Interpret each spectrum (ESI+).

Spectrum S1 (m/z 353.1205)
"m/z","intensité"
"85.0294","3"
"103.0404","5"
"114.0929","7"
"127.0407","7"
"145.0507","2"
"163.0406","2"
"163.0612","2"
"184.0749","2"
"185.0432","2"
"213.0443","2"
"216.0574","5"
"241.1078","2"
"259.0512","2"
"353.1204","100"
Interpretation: Tentative composition C15H22NaO8+. Another ion of the same compound would help confirm this. RT = 68 s

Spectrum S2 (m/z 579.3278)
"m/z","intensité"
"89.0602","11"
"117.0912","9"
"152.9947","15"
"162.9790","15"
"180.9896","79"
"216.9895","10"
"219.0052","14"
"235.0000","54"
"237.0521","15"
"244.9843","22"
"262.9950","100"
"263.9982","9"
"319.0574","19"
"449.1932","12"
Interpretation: Likely formula C28H51O10P ([M+H]+, ion C28H52O10P+). Estimated probability 0.85. RT = 343 s.
Ranked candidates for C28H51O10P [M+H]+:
18% CCCCOC(=O)CC(C(=O)OCCCC)P(=O)(OCCCC)C(CC(=O)OCCCC)C(=O)OCCCC (in silico)
82% none of these
Peak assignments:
89.0602 C4H9O2+
117.0912 C6H13O2+
152.9947 C3H6O5P+
162.9790 C4H4O5P+
180.9896 C4H6O6P+
216.9895 C7H6O6P+
219.0052 C7H8O6P+
235.0000 C7H8O7P+
237.0521 C8H14O6P+
244.9843 C8H6O7P+
262.9950 C8H8O8P+
449.1932 C20H34O9P+ (loss of C8H18O)

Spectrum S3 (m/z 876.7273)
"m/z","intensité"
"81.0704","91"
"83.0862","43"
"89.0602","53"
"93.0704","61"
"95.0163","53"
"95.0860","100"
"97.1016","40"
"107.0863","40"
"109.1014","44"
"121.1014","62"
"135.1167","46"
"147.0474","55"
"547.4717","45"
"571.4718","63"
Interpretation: Low-mass fragments fit 135.1167 C10H15+, 121.1014 C9H13+, 109.1014 C8H13+, 107.0863 C8H11+, 97.1016 C7H13+, 95.0860 C7H11+, 93.0704 C7H9+, 89.0602 C4H9O2+, 83.0862 C6H11+, 81.0704 C6H9+. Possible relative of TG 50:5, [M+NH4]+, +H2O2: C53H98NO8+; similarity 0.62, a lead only. RT = 437 s

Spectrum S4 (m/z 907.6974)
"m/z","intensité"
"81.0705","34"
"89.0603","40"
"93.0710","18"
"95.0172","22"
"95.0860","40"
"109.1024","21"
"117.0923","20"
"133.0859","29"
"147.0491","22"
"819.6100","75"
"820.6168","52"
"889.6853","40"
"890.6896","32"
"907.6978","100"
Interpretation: Precursor loses H2O to 889.6853. Low-mass fragments fit 133.0859 C6H13O3+, 95.0860 C7H11+, 89.0603 C4H9O2+, 81.0705 C6H9+. RT = 448 s

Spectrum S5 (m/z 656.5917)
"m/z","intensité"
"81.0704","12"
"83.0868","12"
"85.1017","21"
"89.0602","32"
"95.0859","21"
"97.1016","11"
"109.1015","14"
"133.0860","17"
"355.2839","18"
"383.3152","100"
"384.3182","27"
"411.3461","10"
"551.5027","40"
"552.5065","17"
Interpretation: Low-mass fragments fit 133.0860 C6H13O3+, 109.1015 C8H13+, 97.1016 C7H13+, 95.0859 C7H11+, 89.0602 C4H9O2+, 85.1017 C6H13+, 81.0704 C6H9+. RT = 390 s

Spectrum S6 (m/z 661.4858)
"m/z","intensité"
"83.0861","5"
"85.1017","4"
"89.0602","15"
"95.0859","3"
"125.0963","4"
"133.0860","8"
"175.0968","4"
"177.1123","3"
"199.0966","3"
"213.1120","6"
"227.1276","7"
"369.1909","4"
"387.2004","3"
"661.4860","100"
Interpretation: Tentative composition C34H70NaO10+. Another ion of the same compound would help confirm this. Estimated probability 0.69. RT = 352 s.
Peak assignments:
83.0861 C6H11+
85.1017 C6H13+
95.0859 C7H11+
125.0963 C8H13O+
175.0968 C8H15O4+
199.0966 C10H15O4+
213.1120 C11H17O4+
227.1276 C12H19O4+
661.4860 C34H70NaO10+ precursor

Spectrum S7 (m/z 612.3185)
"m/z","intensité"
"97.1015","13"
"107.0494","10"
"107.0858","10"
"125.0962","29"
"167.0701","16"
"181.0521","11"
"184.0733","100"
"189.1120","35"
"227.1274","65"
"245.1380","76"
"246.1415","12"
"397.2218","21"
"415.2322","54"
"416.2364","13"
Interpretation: Low-mass fragments fit 125.0962 C8H13O+, 107.0858 C8H11+, 107.0494 C7H7O+, 97.1015 C7H13+. Ranked ion formulas (unconfirmed): C34H46NO9+ (score 0.09, explains 93%). RT = 211 s

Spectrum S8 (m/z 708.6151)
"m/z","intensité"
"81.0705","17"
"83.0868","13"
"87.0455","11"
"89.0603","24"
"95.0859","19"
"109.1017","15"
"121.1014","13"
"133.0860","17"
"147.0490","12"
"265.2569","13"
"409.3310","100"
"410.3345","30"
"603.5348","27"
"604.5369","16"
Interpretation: Tentative composition C43H82NO6+. RT = 409 s.
Peak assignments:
81.0705 C6H9+
95.0859 C7H11+
109.1017 C8H13+
121.1014 C9H13+
409.3310 C25H45O4+
603.5348 C39H71O4+ (loss of C4H11NO2)

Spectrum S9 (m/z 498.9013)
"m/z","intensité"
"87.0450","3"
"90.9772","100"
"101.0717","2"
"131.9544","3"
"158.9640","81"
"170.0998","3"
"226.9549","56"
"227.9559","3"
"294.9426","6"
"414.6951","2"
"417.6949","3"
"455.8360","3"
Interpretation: Likely salt cluster ion: C7H3O10F6Na6+. Estimated probability 0.96. RT = 440 s

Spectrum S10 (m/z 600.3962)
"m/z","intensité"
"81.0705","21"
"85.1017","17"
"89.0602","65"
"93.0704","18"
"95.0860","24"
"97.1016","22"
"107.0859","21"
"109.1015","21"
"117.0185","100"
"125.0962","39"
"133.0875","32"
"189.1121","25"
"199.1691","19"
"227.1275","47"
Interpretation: Low-mass fragments fit 125.0962 C8H13O+, 117.0185 C4H5O4+, 109.1015 C8H13+, 107.0859 C8H11+, 97.1016 C7H13+, 95.0860 C7H11+, 93.0704 C7H9+, 89.0602 C4H9O2+, 85.1017 C6H13+, 81.0705 C6H9+. Ranked ion formulas (unconfirmed): C28H58NO12+ (score 0.25, explains 87%). RT = 308 s

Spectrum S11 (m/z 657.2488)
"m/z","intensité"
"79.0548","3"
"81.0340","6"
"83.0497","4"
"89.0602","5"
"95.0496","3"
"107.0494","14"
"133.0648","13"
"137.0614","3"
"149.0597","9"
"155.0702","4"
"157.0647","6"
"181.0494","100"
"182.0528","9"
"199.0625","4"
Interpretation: Low-mass fragments fit 107.0494 C7H7O+, 81.0340 C5H5O+. RT = 205 s

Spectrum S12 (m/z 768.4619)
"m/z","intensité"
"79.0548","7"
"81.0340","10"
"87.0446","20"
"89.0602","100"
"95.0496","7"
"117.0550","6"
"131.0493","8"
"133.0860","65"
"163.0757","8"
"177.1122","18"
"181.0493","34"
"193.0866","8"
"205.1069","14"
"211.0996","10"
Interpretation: Likely formula C33H66O18 ([M+NH4]+, ion C33H70NO18+). Estimated probability 0.76. RT = 178 s.
Ranked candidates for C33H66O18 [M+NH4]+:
18% O=C(O)CCOCCOCCOCCOCCOCCOCCOCCOCCOCCOCCOCCOCCOCCOCCOCCO
14% COC(=O)COCCOCCOCCOCCOCCOCCOCCOCCOCCOCCOCCOCCOCCOCCOCCO
68% none of these
Peak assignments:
79.0548 C6H7+
81.0340 C5H5O+
87.0446 C4H7O2+
89.0602 C4H9O2+
95.0496 C6H7O+
117.0550 C5H9O3+
131.0493 C9H7O+
133.0860 C6H13O3+
163.0757 C10H11O2+
177.1122 C8H17O4+
181.0493 C9H9O4+
193.0866 C11H13O3+
205.1069 C9H17O5+

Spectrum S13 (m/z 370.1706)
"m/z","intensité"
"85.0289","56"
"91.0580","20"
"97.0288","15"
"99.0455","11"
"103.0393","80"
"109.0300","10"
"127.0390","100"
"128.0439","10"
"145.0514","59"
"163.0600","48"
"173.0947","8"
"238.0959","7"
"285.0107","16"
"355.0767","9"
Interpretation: The ion is C14H28NO10+. This scan alone may not settle the call. Estimated probability 0.98. RT = 73 s.
Peak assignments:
85.0289 C4H5O2+
97.0288 C5H5O2+
103.0393 C4H7O3+
127.0390 C6H7O3+
163.0600 C6H11O5+

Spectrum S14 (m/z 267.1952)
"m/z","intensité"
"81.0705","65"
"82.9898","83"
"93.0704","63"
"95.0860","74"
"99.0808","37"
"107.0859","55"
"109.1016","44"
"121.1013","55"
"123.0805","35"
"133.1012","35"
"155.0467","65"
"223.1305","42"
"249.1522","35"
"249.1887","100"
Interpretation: Likely formula C16H26O3 ([M+H]+, ion C16H27O3+). Estimated probability 0.81. RT = 268 s.
Peak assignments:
81.0705 C6H9+ (loss of C10H18O3)
93.0704 C7H9+ (loss of C9H18O3)
95.0860 C7H11+ (loss of C9H16O3)
99.0808 C6H11O+ (loss of C10H16O2)
107.0859 C8H11+ (loss of C8H16O3)
109.1016 C8H13+ (loss of C8H14O3)
121.1013 C9H13+ (loss of C7H14O3)
133.1012 C10H13+ (loss of C6H14O3)

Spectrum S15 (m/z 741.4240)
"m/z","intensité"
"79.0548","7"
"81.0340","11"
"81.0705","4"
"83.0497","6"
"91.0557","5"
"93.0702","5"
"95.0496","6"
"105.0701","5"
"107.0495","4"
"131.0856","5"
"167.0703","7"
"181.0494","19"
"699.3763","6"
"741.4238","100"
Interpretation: Precursor loses C3H6 to 699.3763. Low-mass fragments fit 131.0856 C10H11+, 107.0495 C7H7O+, 105.0701 C8H9+, 95.0496 C6H7O+, 93.0702 C7H9+, 83.0497 C5H7O+, 81.0705 C6H9+, 81.0340 C5H5O+, 79.0548 C6H7+. RT = 193 s

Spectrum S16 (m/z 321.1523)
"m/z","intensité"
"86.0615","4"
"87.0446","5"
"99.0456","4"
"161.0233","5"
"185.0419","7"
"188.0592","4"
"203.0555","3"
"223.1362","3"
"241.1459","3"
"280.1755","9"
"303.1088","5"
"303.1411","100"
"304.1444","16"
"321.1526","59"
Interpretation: Precursor loses H2O to 303.1411. Ranked ion formulas (unconfirmed): C18H25O3S+ (score 0.20, explains 33%). RT = 90 s

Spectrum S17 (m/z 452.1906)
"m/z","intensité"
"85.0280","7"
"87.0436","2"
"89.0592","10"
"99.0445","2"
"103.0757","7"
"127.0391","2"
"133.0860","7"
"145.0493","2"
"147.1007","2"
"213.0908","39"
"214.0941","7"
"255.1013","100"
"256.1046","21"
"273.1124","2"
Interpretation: Low-mass fragments fit 133.0860 C6H13O3+, 103.0757 C5H11O2+, 89.0592 C4H9O2+, 85.0280 C4H5O2+. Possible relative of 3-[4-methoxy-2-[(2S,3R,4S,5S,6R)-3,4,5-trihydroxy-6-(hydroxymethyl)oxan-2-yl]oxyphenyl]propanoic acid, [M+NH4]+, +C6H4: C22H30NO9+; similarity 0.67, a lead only. RT = 181 s

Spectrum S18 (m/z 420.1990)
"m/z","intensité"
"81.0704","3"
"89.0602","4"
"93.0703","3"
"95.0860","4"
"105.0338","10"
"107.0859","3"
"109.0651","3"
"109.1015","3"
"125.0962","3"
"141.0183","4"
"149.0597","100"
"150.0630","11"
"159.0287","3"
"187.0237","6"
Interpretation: Ranked ion formulas (unconfirmed): C20H31NNaO7+ (score 0.23, explains 93%). RT = 302 s

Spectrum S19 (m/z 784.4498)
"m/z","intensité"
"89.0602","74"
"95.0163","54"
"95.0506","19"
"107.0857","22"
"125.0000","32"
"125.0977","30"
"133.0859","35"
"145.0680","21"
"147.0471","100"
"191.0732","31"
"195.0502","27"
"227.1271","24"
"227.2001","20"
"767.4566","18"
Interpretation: Low-mass fragments fit 133.0859 C6H13O3+, 107.0857 C8H11+, 89.0602 C4H9O2+. RT = 299 s

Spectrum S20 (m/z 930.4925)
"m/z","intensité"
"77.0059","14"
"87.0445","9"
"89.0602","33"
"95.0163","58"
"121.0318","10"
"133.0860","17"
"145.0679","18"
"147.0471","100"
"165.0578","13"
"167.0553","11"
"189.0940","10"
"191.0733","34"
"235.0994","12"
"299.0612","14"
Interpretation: Low-mass fragments fit 133.0860 C6H13O3+, 89.0602 C4H9O2+, 87.0445 C4H7O2+. RT = 359 s

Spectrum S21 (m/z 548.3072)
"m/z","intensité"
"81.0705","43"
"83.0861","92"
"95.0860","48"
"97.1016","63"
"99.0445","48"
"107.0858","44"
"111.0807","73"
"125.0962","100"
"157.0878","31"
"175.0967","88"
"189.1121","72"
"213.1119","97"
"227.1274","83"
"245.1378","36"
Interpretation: Tentative composition C27H42N5O7+. The call may need more than this one scan. Estimated probability 0.69. RT = 266 s.
Peak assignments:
81.0705 C6H9+
83.0861 C6H11+
95.0860 C7H11+
97.1016 C7H13+
99.0445 C5H7O2+
107.0858 C8H11+
111.0807 C7H11O+
125.0962 C8H13O+
157.0878 C11H11N+•
175.0967 C8H15O4+
189.1121 C9H17O4+
213.1119 C11H17O4+
227.1274 C12H19O4+
245.1378 C12H21O5+

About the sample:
Source given for the study: environmental samples
Acquired on: Q-Exactive
Preparation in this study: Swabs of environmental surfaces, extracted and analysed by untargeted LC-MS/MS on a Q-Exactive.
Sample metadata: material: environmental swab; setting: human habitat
Data set: MS Human Habitat Group 2
